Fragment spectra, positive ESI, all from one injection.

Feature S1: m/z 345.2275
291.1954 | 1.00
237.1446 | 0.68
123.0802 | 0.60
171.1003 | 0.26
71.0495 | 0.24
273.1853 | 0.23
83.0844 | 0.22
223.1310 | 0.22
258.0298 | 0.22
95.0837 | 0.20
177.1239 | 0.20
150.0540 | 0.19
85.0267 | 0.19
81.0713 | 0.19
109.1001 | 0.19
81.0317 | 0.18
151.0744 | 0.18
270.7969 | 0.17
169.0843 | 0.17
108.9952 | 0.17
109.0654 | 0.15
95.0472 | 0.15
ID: Best ion formula, uncertain: C18H33O6+.

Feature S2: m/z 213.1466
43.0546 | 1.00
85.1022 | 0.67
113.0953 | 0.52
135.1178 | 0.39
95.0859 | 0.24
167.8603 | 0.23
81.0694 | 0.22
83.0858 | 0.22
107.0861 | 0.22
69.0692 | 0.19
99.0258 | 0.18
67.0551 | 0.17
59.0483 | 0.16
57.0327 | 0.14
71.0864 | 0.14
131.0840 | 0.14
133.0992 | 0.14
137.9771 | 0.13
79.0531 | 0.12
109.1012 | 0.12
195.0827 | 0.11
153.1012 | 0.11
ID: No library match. No confident formula. By mass alone: 109.1012 C8H13+, 81.0694 C6H9+, 69.0692 C5H9+, 57.0327 C3H5O+, 43.0546 C3H7+.

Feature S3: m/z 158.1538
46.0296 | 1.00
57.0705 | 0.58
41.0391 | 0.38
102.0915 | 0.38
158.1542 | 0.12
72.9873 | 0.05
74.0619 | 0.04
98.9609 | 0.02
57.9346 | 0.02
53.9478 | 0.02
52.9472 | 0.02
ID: Best ion formula, uncertain: C9H20NO+. The call may need more than this one scan.
Assigned peaks: 41.0391 C3H5+; 46.0296 CH4NO+; 57.0705 C4H9+; 102.0915 C5H12NO+; 158.1542 C9H20NO+ precursor
Structure candidates for C9H19NO [M+H]+, most likely first: N,N-dibutylformamide, CCCCN(C=O)CCCC, p=11%; N,N-bis(2-methylpropyl)formamide, CC(C)CN(C=O)CC(C)C, p=4%; none of these, p=85%

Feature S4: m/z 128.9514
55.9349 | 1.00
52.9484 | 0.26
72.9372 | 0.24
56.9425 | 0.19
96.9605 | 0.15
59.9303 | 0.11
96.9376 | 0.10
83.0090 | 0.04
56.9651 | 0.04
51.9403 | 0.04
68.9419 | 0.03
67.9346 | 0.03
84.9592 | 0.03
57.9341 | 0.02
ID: Reads as inorganic or metal-containing ion.

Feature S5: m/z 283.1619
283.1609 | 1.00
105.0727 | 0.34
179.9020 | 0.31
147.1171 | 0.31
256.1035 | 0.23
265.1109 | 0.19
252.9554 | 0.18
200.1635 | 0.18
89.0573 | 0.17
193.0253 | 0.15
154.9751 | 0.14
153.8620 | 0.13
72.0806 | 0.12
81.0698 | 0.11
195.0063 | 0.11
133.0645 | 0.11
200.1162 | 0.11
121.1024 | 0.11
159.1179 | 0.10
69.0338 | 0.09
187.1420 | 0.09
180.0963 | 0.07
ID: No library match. No confident formula. By mass alone: 81.0698 C6H9+, 72.0806 C4H10N+, 69.0338 C4H5O+.

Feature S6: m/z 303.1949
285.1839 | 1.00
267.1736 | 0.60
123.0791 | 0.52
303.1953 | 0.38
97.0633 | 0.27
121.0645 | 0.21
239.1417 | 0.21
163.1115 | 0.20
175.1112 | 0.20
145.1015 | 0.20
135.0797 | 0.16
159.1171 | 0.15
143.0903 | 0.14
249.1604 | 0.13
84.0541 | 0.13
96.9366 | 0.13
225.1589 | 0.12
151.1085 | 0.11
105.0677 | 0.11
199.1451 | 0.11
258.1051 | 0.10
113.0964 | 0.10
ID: Tentatively 4-Androsten-11beta-ol-3,17-dione, CC12CC(O)C3C(CCC4=CC(=O)CCC43C)C1CCC2=O or a related isomer (C19H26O3, [M+H]+).
Assigned peaks: 113.0964 C7H13O+; 121.0645 C8H9O+; 135.0797 C9H11O+; 145.1015 C11H13+; 159.1171 C12H15+; 163.1115 C11H15O+; 175.1112 C12H15O+; 239.1417 C17H19O+; 267.1736 C19H23O+; 285.1839 C19H25O2+; 303.1953 C19H27O3+ precursor
Structure candidates for C19H26O3 [M+H]+, most likely first: 4-Androsten-11beta-ol-3,17-dione, CC12CC(O)C3C(CCC4=CC(=O)CCC43C)C1CCC2=O, p=26%; 9alpha-hydroxy-androst-4-ene-3,17-dione, CC12CCC3(O)C(CCC4=CC(=O)CCC43C)C1CCC2=O, p=18%; CC12CC(O)C3C(CCC4CC(=O)C=CC43C)C1CCC2=O, p=7%; none of these, p=49%

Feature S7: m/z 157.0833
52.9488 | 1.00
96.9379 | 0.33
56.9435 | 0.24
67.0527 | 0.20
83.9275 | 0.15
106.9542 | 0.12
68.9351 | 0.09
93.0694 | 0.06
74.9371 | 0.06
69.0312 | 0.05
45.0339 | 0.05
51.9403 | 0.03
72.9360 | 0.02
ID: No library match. No confident formula. By mass alone: 45.0339 C2H5O+.

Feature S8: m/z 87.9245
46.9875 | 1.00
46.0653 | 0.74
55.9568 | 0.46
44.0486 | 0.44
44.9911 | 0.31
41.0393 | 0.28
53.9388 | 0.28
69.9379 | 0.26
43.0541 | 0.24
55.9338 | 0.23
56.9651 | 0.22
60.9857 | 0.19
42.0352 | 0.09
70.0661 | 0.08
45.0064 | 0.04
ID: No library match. No confident formula.

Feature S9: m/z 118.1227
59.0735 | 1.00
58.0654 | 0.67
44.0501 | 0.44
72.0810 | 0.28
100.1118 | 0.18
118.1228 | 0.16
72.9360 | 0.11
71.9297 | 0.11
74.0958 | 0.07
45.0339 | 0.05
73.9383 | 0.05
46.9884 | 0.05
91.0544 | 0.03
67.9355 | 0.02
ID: [M+H]+ of C6H15NO, probably N,N-Diethylethanolamine, CCN(CC)CCO.
Assigned peaks: 44.0501 C2H6N+; 45.0339 C2H5O+; 58.0654 C3H8N+; 72.0810 C4H10N+; 74.0958 C4H12N+; 100.1118 C6H14N+; 118.1228 C6H16NO+ precursor
Structure candidates for C6H15NO [M+H]+, most likely first: N,N-Diethylethanolamine, CCN(CC)CCO, p=79%; none of these, p=21%

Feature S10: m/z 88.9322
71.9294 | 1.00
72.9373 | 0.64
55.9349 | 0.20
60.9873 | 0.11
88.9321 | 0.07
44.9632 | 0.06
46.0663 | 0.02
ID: Reads as inorganic or metal-containing ion.

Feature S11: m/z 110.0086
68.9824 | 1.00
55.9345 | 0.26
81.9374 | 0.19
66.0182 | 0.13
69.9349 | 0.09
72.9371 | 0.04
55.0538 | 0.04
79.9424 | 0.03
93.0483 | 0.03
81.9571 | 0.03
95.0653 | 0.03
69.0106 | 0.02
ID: Reads as inorganic or metal-containing ion.

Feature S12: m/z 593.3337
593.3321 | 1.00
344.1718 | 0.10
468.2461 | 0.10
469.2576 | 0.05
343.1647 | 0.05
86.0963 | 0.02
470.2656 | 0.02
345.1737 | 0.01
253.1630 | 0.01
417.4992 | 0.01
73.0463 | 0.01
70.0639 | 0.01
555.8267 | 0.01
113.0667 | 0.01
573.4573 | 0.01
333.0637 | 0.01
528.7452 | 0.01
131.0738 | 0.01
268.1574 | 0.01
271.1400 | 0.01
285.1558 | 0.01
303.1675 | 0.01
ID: C33H45N4O6+; most likely C33H44N4O6 as [M+H]+. No structure assigned.
Assigned peaks: 86.0963 C5H12N+; 253.1630 C11H25O6+; 271.1400 C11H19N4O4+; 285.1558 C12H21N4O4+; 343.1647 C19H23N2O4+; 344.1718 C19H24N2O4+•; 469.2576 C28H37O6+; 593.3321 C33H45N4O6+ precursor
Structure candidates for C33H44N4O6 [M+H]+, most likely first: CCC1=C(C)C(Cc2[nH]c(C=C3N=C(CC4NC(=O)C(C)C4CC)C(C)=C3CCC(=O)O)c(CCC(=O)O)c2C)NC1=O (in silico), p=19%; none of these, p=81%

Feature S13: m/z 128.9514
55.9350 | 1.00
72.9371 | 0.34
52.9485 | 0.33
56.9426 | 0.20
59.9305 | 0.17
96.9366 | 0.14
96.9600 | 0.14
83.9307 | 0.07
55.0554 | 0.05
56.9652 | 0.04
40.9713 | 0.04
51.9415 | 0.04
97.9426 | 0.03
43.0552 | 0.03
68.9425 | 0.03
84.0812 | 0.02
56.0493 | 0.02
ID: Reads as inorganic or metal-containing ion.

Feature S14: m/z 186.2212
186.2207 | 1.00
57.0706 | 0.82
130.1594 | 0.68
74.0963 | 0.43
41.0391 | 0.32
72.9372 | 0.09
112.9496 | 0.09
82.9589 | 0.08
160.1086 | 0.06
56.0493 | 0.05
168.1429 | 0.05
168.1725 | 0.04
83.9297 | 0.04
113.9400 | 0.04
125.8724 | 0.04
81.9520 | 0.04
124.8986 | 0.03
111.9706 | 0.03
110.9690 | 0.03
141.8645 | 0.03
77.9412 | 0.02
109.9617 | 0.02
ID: Best ion formula, uncertain: C12H28N+. The call may need more than this one scan.
Assigned peaks: 41.0391 C3H5+; 57.0706 C4H9+; 74.0963 C4H12N+; 130.1594 C8H20N+; 186.2207 C12H28N+ precursor

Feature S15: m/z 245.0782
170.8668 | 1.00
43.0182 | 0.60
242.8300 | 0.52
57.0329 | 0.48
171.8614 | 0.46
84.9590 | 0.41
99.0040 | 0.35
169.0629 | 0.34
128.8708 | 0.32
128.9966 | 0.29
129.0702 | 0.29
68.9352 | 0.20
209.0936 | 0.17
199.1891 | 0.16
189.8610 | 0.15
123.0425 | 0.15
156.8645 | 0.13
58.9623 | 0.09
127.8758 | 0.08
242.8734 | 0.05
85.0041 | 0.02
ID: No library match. No confident formula. By mass alone: 129.0702 C10H9+, 57.0329 C3H5O+, 43.0182 C2H3O+.

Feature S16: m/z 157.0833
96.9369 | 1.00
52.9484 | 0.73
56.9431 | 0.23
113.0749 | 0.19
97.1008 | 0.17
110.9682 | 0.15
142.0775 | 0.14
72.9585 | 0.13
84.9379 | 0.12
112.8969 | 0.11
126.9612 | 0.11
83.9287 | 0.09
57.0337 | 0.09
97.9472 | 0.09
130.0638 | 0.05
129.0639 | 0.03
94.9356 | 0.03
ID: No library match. No confident formula.

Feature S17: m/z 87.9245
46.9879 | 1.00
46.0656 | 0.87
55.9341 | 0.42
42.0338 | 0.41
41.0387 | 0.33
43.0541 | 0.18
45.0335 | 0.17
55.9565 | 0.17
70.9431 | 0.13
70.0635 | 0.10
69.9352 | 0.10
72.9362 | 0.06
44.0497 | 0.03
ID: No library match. No confident formula.

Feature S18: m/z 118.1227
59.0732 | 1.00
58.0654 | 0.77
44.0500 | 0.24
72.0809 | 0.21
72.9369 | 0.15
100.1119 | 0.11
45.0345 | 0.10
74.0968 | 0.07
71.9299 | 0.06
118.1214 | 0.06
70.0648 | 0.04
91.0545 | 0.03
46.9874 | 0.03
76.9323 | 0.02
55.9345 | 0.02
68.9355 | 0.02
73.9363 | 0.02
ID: [M+H]+ of C6H15NO, probably N,N-Diethylethanolamine, CCN(CC)CCO.
Assigned peaks: 44.0500 C2H6N+; 58.0654 C3H8N+; 72.0809 C4H10N+; 74.0968 C4H12N+; 100.1119 C6H14N+; 118.1214 C6H16NO+ precursor
Structure candidates for C6H15NO [M+H]+, most likely first: N,N-Diethylethanolamine, CCN(CC)CCO, p=79%; none of these, p=21%

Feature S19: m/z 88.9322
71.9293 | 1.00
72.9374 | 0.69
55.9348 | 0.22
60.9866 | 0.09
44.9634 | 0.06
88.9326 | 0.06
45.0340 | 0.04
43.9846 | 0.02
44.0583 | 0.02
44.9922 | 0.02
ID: Reads as inorganic or metal-containing ion.

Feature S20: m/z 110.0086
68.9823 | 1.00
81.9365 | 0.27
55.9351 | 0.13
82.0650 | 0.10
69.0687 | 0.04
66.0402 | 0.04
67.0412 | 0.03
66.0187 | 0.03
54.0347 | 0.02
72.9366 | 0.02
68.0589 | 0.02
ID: Reads as inorganic or metal-containing ion.

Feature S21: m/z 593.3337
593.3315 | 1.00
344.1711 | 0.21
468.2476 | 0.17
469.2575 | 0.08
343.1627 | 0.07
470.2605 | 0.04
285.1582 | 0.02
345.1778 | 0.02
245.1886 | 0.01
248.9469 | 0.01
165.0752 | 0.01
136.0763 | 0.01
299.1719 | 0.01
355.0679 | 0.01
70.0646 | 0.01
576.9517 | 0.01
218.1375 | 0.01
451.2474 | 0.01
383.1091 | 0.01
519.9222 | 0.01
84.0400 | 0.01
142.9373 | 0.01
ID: C33H45N4O6+; most likely C33H44N4O6 as [M+H]+. No structure assigned.
Assigned peaks: 70.0646 C4H8N+; 136.0763 C8H10NO+; 165.0752 C6H13O5+; 218.1375 C10H20NO4+; 245.1886 C17H25O+; 285.1582 C17H21N2O2+; 344.1711 C19H24N2O4+•; 355.0679 C16H11N4O6+; 468.2476 C26H34N3O5+; 469.2575 C28H37O6+; 593.3315 C33H45N4O6+ precursor
Structure candidates for C33H44N4O6 [M+H]+, most likely first: CCC1=C(C)C(Cc2[nH]c(C=C3N=C(CC4NC(=O)C(C)C4CC)C(C)=C3CCC(=O)O)c(CCC(=O)O)c2C)NC1=O (in silico), p=19%; none of these, p=81%

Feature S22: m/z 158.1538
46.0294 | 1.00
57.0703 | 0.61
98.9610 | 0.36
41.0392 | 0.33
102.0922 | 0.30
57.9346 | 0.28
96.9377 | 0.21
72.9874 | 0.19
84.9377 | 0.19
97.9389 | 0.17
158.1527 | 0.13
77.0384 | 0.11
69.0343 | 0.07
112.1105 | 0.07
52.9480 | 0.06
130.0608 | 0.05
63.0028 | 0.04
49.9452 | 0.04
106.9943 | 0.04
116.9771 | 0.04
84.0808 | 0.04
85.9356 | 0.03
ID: Best ion formula, uncertain: C9H20NO+. The call may need more than this one scan.
Assigned peaks: 41.0392 C3H5+; 46.0294 CH4NO+; 57.0703 C4H9+; 158.1527 C9H20NO+ precursor
Structure candidates for C9H19NO [M+H]+, most likely first: N,N-dibutylformamide, CCCCN(C=O)CCCC, p=11%; N,N-bis(2-methylpropyl)formamide, CC(C)CN(C=O)CC(C)C, p=4%; none of these, p=85%

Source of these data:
Organism: Homo sapiens
MS platform: 6545 Q-TOF LC/MS
Study: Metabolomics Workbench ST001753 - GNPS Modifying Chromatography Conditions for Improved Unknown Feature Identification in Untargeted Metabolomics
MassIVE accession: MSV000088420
